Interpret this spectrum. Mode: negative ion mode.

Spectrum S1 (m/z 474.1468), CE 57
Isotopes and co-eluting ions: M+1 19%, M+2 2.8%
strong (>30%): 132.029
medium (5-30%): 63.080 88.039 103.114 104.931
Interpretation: No formula scored well. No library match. Retention time: 174 s.

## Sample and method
Instrument: Thermo Q Exactive HF hybrid Orbitrap
Material: bacterial growth medium
Run type: medium control
Medium: Brain Heart Infusion
Dose: 20 µM
Treatment: Alprazolam
Project: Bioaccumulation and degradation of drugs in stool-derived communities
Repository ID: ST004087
